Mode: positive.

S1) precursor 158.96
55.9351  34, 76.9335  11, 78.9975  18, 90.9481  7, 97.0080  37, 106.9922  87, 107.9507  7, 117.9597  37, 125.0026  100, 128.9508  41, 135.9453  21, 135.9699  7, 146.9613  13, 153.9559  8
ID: Reads as calcium adduct ion (CaC4H2NO2Na+). Estimated probability 0.69. Eluted at 280 s.

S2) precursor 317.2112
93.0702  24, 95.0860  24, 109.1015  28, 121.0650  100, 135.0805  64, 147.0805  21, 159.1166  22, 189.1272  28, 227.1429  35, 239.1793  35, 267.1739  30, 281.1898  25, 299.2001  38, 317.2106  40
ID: Small ions: 159.1166 C12H15+, 135.0805 C9H11O+, 121.0650 C8H9O+, 109.1015 C8H13+, 95.0860 C7H11+, 93.0702 C7H9+. Eluted at 281 s.

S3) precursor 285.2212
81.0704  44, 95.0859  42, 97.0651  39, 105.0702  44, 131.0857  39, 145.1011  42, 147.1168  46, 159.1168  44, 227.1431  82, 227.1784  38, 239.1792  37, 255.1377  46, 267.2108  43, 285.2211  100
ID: Small ions: 159.1168 C12H15+, 147.1168 C11H15+, 145.1011 C11H13+, 131.0857 C10H11+, 105.0702 C8H9+, 97.0651 C6H9O+, 95.0859 C7H11+, 81.0704 C6H9+. Eluted at 282 s.

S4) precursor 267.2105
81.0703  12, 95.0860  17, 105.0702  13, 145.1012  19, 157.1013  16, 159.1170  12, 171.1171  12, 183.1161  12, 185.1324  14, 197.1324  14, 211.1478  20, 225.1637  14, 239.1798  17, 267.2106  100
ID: Small ions: 171.1171 C13H15+, 159.1170 C12H15+, 157.1013 C12H13+, 145.1012 C11H13+, 105.0702 C8H9+, 95.0860 C7H11+, 81.0703 C6H9+. Eluted at 282 s.

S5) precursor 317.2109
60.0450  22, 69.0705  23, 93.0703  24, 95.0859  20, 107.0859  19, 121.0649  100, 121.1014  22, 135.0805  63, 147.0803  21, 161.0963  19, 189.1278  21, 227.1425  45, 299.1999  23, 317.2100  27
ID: Small ions: 147.0803 C10H11O+, 135.0805 C9H11O+, 121.0649 C8H9O+, 107.0859 C8H11+, 95.0859 C7H11+, 93.0703 C7H9+, 69.0705 C5H9+. Eluted at 283 s.

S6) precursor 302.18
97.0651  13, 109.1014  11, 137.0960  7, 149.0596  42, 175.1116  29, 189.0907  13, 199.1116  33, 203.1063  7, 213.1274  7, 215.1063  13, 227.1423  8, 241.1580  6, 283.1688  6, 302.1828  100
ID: Small ions: 137.0960 C9H13O+, 109.1014 C8H13+, 97.0651 C6H9O+. Eluted at 283 s.

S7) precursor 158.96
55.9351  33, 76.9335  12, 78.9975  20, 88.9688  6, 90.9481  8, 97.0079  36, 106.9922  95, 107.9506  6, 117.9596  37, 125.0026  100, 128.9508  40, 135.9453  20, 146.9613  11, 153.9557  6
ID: Reads as calcium adduct ion (CaC4H2NO2Na+). Estimated probability 0.69. Eluted at 283 s.

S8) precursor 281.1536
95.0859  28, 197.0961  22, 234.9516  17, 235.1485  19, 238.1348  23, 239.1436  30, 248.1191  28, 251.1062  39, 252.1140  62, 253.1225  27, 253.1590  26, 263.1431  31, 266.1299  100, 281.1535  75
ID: Small ions: 95.0859 C7H11+. Eluted at 284 s.

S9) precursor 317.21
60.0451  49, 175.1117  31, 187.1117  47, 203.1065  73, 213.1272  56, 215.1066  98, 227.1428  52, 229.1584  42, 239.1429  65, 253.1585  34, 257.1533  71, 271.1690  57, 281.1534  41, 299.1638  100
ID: Unassigned. Eluted at 284 s.

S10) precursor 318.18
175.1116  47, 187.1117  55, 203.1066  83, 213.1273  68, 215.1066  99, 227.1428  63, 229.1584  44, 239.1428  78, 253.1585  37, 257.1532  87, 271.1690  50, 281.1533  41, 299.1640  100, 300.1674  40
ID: Not annotated. Eluted at 285 s.

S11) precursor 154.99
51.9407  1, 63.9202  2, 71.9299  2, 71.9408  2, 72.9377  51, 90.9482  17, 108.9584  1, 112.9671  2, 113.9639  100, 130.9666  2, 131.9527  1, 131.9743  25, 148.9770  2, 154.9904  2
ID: Likely inorganic or metal-containing ion. Estimated probability 0.80. Eluted at 285 s.

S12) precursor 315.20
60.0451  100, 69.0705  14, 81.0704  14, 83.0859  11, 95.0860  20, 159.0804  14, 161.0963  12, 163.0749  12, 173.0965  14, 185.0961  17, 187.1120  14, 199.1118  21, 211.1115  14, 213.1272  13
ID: Reads as calcium adduct ion (CaC16H34NCl+). Estimated probability 0.53. Eluted at 286 s.

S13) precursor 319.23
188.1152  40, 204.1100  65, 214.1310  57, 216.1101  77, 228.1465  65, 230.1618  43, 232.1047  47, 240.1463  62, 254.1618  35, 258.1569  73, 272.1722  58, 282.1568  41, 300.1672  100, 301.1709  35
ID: Unknown. Eluted at 286 s.

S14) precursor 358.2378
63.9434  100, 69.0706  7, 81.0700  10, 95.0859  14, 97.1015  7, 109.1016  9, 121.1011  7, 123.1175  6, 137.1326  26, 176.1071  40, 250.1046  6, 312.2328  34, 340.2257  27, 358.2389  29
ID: Small ions: 137.1326 C10H17+, 123.1175 C9H15+, 109.1016 C8H13+, 97.1015 C7H13+, 95.0859 C7H11+, 81.0700 C6H9+. Eluted at 287 s.

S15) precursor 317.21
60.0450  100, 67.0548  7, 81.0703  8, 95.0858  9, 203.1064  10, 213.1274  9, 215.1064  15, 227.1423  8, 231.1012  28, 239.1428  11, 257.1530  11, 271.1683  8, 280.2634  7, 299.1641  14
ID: Small ions: 95.0858 C7H11+, 81.0703 C6H9+, 67.0548 C5H7+. Eluted at 288 s.

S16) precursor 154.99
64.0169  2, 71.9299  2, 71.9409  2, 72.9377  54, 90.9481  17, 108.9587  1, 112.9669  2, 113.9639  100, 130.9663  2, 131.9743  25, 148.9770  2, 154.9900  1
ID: Likely inorganic or metal-containing ion. Estimated probability 0.80. Eluted at 289 s.

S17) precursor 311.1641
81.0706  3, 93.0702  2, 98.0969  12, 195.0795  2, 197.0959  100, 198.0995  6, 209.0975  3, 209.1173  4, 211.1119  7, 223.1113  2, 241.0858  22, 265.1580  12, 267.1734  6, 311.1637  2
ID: Small ions: 98.0969 C6H12N+. Eluted at 289 s.

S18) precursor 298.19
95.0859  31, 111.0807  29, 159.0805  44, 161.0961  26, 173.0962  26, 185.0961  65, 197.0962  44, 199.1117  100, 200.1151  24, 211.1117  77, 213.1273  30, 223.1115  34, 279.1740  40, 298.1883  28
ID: Small ions: 111.0807 C7H11O+, 95.0859 C7H11+. Eluted at 290 s.

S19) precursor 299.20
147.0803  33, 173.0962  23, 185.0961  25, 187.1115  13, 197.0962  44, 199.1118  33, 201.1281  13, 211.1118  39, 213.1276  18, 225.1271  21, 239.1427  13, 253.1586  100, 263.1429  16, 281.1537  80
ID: No annotation. Eluted at 292 s.

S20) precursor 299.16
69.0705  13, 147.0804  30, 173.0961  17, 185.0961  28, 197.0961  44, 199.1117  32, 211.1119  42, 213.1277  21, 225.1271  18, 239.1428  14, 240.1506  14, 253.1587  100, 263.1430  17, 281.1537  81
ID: Small ions: 69.0705 C5H9+. Eluted at 292 s.

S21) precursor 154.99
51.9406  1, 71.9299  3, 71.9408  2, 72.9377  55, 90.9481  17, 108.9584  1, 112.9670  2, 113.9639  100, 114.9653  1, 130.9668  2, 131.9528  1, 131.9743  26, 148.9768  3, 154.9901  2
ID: Likely inorganic or metal-containing ion. Estimated probability 0.80. Eluted at 292 s.

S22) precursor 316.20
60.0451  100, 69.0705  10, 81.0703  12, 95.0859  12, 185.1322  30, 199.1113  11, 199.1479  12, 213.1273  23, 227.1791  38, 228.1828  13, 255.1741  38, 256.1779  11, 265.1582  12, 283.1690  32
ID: Small ions: 95.0859 C7H11+, 81.0703 C6H9+, 69.0705 C5H9+. Eluted at 292 s.

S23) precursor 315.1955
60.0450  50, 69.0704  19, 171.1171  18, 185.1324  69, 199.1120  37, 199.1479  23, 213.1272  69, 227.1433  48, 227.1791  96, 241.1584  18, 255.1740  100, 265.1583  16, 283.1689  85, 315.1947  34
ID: Small ions: 171.1171 C13H15+, 69.0704 C5H9+. Eluted at 293 s.

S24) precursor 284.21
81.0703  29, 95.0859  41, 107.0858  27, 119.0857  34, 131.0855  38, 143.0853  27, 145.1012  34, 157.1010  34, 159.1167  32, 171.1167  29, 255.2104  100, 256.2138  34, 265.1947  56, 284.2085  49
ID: Small ions: 171.1167 C13H15+, 159.1167 C12H15+, 157.1010 C12H13+, 145.1012 C11H13+, 143.0853 C11H11+, 131.0855 C10H11+, 119.0857 C9H11+, 107.0858 C8H11+, 95.0859 C7H11+, 81.0703 C6H9+. Eluted at 294 s.

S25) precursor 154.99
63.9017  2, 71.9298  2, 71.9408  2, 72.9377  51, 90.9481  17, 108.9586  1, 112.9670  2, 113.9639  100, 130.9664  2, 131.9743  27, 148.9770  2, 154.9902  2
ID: Likely inorganic or metal-containing ion. Estimated probability 0.80. Eluted at 296 s.

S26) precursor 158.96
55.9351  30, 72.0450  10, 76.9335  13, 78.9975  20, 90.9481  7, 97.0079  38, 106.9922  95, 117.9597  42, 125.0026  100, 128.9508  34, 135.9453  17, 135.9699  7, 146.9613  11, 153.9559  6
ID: Reads as calcium adduct ion (CaC4H2NO2Na+). Estimated probability 0.69. Eluted at 296 s.

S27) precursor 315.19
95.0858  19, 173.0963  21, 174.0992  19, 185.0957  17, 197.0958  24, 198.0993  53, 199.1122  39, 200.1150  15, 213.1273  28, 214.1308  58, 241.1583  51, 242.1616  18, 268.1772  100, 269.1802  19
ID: Small ions: 95.0858 C7H11+. Eluted at 301 s.

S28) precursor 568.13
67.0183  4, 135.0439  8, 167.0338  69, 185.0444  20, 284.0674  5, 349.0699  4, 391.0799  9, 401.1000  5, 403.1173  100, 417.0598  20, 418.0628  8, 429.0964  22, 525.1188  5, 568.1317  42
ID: Likely formula C32H22O10 ([M+H]+, ion C32H23O10+). The selected precursor is its M+1 isotope peak. Estimated probability 0.80. Eluted at 308 s.

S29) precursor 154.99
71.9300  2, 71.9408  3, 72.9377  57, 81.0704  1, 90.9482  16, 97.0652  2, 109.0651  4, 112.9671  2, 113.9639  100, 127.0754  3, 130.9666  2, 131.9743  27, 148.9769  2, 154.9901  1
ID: Likely inorganic or metal-containing ion. Estimated probability 0.80. Eluted at 310 s.

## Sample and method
Organism: Euphorbiaceae
Instrument: Q-Exactive Plus
Preparation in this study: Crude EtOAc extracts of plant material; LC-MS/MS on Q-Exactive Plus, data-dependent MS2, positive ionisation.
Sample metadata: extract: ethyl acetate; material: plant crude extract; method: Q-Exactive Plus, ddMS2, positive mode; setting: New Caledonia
Title: New Caledonian Euphorbiaceae part2
Accession: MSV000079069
